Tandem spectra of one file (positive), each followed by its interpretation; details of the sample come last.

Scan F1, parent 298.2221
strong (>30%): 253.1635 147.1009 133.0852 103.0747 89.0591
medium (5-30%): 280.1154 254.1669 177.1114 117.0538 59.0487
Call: Tentative composition C13H32NO6+. Elutes at 179 s.
Peak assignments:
  253.1635 C11H25O6+ (C2H7N lost)
  147.1009 C7H15O3+ (C6H17NO3 lost)
  133.0852 C6H13O3+ (C7H19NO3 lost)
  117.0538 C5H9O3+ (C8H23NO3 lost)
  103.0747 C5H11O2+ (C8H21NO4 lost)
  89.0591 C4H9O2+
  59.0487 C3H7O+

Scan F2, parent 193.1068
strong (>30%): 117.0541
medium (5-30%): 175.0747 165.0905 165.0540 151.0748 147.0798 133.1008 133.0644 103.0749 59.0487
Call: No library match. Tentative formulas, best first: C8H17O5+ (score 0.27, explains 35%). Fragments with one fitting formula: 117.0541 C5H9O3+, 103.0749 C5H11O2+, 59.0487 C3H7O+. Elutes at 185 s.

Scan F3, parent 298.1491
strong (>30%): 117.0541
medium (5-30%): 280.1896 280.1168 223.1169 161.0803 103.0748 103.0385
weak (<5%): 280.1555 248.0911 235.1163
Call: Tentatively COC(=O)COCCOCCOCCOCC(=O)O (C11H20O8, [M+NH4]+). Elutes at 185 s.
Chance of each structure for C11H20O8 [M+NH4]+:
  COC(=O)COCCOCCOCCOCC(=O)O: 0.56
  other: 0.44
Peak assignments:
  235.1163 C10H19O6+ (CH5NO2 lost)
  223.1169 C9H19O6+ (C2H5NO2 lost)
  161.0803 C7H13O4+ (C4H11NO4 lost)
  117.0541 C5H9O3+ (C6H15NO5 lost)
  103.0748 C5H11O2+ (C6H13NO6 lost)
  103.0385 C4H7O3+ (C7H17NO5 lost)

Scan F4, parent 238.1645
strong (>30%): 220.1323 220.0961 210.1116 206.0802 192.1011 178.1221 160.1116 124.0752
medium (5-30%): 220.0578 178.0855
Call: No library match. No formula scored well. Elutes at 186 s.

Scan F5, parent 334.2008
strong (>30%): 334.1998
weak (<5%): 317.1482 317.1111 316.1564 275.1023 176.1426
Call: Tentative composition C19H28NO4+. A better scan would help confirm this. Elutes at 191 s.

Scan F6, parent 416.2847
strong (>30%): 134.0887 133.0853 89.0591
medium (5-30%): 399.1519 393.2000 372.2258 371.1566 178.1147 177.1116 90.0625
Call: C18H42NO9+; most likely C18H38O9 as [M+NH4]+. No structure assigned. Elutes at 193 s.
Chance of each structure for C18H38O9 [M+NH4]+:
  3,6,9,12,15,18,21,24-octaoxahexacosan-1-ol, CCOCCOCCOCCOCCOCCOCCOCCOCCO: 0.48
  OCCOCCOCCOCCCCOCCOCCOCCOCCO: 0.06
  other: 0.46
Peak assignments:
  177.1116 C8H17O4+
  133.0853 C6H13O3+
  89.0591 C4H9O2+

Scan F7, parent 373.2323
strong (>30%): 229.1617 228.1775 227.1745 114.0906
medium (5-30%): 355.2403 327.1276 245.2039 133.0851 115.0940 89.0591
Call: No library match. No formula scored well. Precursor loses C6H10O4 to 227.1745. Fragments with one fitting formula: 133.0851 C6H13O3+, 114.0906 C6H12NO+, 89.0591 C4H9O2+. Elutes at 195 s.

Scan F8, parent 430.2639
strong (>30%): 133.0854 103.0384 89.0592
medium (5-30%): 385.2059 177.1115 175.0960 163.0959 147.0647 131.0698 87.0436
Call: Tentatively CCOC(=O)COCCOCCOCCOCCOCCOCCOCCO (C18H36O10, [M+NH4]+). Elutes at 197 s.
Chance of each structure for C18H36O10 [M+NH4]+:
  CCOC(=O)COCCOCCOCCOCCOCCOCCOCCO: 0.69
  COC(=O)CCOCCOCCOCCOCCOCCOCCOCCO: 0.05
  other: 0.26
Peak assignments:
  385.2059 C16H33O10+ (C2H7N lost)
  177.1115 C8H17O4+
  175.0960 C8H15O4+
  163.0959 C7H15O4+
  147.0647 C6H11O4+
  133.0854 C6H13O3+
  131.0698 C6H11O3+
  103.0384 C4H7O3+
  89.0592 C4H9O2+
  87.0436 C4H7O2+

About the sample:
Source given for the study: environmental samples
Instrument: LTQ Orbitrap Elite
Preparation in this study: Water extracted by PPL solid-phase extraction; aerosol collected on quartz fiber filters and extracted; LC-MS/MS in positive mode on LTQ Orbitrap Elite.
Material: seawater or river water
Latitude and longitude as deposited: 32.63 N, 117.14 W
Method: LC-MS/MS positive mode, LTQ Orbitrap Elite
Extract: PPL solid-phase extraction
Setting: surf zone
Dataset: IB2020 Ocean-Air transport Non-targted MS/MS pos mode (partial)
